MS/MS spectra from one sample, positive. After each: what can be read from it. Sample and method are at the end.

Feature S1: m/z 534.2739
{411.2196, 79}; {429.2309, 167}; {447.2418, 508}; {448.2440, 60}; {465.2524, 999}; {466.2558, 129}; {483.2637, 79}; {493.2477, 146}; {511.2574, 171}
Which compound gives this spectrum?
Candidate ion formulas, none certain: C25H44NO9S+, score 0.24. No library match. RT 4.7 min.

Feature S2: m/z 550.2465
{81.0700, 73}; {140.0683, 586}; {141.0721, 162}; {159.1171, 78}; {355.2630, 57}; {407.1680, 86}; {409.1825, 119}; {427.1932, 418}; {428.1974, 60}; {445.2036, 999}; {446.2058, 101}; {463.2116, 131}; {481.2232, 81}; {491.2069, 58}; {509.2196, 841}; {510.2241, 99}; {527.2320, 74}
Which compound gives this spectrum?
Small ions: 159.1171 C12H15+, 81.0700 C6H9+. No formula scored well. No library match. RT 4.7 min.

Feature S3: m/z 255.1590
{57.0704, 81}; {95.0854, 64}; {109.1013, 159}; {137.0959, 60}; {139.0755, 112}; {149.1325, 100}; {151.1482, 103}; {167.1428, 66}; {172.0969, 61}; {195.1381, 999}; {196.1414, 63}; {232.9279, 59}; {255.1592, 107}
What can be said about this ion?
Likely formula C14H22O4 ([M+H]+, ion C14H23O4+). RT 4.8 min.
Fragment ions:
255.1592: precursor
195.1381: C12H19O2+
167.1428: C11H19O+
151.1482: C11H19+
149.1325: C11H17+
139.0755: C8H11O2+
137.0959: C9H13O+
109.1013: C8H13+
95.0854: C7H11+
57.0704: C4H9+

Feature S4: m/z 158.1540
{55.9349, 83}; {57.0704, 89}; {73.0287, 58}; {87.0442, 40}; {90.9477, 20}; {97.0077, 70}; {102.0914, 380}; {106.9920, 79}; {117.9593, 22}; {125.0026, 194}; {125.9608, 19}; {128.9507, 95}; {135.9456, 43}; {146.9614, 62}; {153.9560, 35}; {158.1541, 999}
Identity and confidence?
Likely formula C9H19NO ([M+H]+, ion C9H20NO+). RT 4.8 min.

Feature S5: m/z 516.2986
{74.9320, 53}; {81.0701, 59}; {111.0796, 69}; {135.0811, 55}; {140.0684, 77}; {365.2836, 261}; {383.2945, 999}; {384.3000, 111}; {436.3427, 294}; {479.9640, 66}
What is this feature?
Best ion formula, uncertain: C26H46NO7S+. RT 4.8 min.

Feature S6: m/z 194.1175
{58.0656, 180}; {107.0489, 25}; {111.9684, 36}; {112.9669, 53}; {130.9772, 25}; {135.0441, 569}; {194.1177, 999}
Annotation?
Tentatively (4-carboxyphenyl)methyl-trimethylazanium, C[N+](C)(C)Cc1ccc(C(=O)O)cc1 (C11H16NO2, [M]+). RT 4.8 min.
Fragment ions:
194.1177: precursor
135.0441: C8H7O2+
107.0489: C7H7O+
58.0656: C3H8N+
Ranked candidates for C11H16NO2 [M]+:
(4-carboxyphenyl)methyl-trimethylazanium, C[N+](C)(C)Cc1ccc(C(=O)O)cc1: 0.57
(3-carboxyphenyl)methyl-trimethylazanium, C[N+](C)(C)Cc1cccc(C(=O)O)c1: 0.06
something else: 0.37

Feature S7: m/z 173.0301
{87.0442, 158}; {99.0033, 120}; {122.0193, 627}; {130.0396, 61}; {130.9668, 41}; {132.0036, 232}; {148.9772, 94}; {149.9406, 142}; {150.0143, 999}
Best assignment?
No formula scored well. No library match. RT 4.8 min.

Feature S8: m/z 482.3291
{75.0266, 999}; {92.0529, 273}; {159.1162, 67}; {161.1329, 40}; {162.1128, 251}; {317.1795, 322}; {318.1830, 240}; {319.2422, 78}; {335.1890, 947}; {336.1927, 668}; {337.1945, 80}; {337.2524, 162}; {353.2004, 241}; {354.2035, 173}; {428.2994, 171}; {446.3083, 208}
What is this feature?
[M+H]+ of C27H47NO4S; a weak lead is CSCCNC(=O)CCC(C)C1CCC2C3C(O)C(O)C4CC(O)CCC4(C)C3CCC12C or something close to it. Likely class: Steroids and steroid derivatives. RT 4.8 min.
Fragment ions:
446.3083: C27H44NO2S+
428.2994: C27H42NOS+
353.2004: C19H31NO3S+•
337.2524: C24H33O+
319.2422: C24H31+
317.1795: C16H29O4S+
162.1128: C7H16NO3+
161.1329: C12H17+
159.1162: C12H15+
92.0529: C3H10NS+
75.0266: C3H7S+
Ranked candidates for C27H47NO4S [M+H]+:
CSCCNC(=O)CCC(C)C1CCC2C3C(O)C(O)C4CC(O)CCC4(C)C3CCC12C: 0.42
CSCCNC(=O)CCC(C)C1CCC2C3C(O)CC4CC(O)CCC4(C)C3CC(O)C12C: 0.27
something else: 0.31

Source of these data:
Organism or sample type: Mus musculus
Mass spectrometer: Q Exactive
Preparation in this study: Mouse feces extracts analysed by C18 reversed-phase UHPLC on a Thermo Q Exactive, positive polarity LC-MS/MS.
Run details: medium: high-fat diet; genotype: Fpr1 knockout; material: feces
Dataset: SEED - Fpr1
